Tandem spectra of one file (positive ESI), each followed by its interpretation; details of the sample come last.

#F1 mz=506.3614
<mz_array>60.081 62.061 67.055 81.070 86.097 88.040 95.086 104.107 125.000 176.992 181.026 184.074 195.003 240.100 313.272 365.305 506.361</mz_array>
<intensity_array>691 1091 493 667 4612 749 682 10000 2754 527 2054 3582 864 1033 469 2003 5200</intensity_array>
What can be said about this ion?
Ion C26H53NO6P+, likely [M+H]+ of C26H52NO6P; structure open. (p = 0.91). Observed at 394 s.

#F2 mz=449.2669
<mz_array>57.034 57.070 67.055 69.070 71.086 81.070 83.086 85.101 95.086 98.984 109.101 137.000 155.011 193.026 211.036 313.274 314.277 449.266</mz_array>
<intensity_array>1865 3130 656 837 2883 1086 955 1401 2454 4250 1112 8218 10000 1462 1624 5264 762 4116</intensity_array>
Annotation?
Ion C22H42O7P+, likely [M+H]+ of C22H41O7P; structure open. Another ion of the same compound would help confirm this. (p = 0.70). Observed at 395 s.

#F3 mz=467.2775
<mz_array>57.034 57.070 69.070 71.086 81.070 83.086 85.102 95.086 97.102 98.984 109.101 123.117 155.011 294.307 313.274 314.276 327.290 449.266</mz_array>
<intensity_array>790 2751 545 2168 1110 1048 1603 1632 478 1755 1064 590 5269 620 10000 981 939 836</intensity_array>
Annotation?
Best ion formula, uncertain: C22H44O8P+. Class: Glycerophospholipids. (p = 0.68). Observed at 395 s.

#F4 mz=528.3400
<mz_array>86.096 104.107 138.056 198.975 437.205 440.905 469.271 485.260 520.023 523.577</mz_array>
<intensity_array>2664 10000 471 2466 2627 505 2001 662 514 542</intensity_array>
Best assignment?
A weak lead: LPC O-18:2, C26H52NO6P, [M+Na]+. Another ion of the same compound would help confirm this. (p = 0.70). Observed at 396 s.

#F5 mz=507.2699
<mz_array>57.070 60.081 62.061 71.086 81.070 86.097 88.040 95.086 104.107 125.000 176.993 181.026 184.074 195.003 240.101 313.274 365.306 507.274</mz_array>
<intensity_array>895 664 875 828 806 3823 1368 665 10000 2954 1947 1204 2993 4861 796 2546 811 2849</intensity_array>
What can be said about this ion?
Small ions: 104.107 C5H14NO+, 88.040 C3H6NO2+, 86.097 C5H12N+, 62.061 C2H8NO+, 57.070 C4H9+. Observed at 397 s.

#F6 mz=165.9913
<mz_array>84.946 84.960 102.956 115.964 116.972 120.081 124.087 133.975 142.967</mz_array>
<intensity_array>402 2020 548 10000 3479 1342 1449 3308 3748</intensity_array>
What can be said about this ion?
Reads as inorganic or metal-containing ion. (p = 0.80). Observed at 398 s.

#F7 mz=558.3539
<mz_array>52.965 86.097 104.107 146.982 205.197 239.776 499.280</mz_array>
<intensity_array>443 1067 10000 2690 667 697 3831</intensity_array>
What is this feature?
A weak lead: LPC 19:1, C27H54NO7P, [M+Na]+. (p = 0.50). Observed at 400 s.

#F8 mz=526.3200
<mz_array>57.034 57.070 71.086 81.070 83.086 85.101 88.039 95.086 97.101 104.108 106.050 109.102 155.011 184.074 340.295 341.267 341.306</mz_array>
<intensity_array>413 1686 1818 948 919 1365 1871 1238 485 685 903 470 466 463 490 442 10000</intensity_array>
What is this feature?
Small ions: 95.086 C7H11+, 88.039 C3H6NO2+, 85.101 C6H13+, 71.086 C5H11+, 57.070 C4H9+. Observed at 400 s.

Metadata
Organism: Mus musculus
Mass spectrometer: Q Exactive
Material: colon
Extract: methanol-water (1:1)
Method: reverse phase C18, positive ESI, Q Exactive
Project: ABX 3D Mouse Plates 1-16
Keywords: 3DMouse
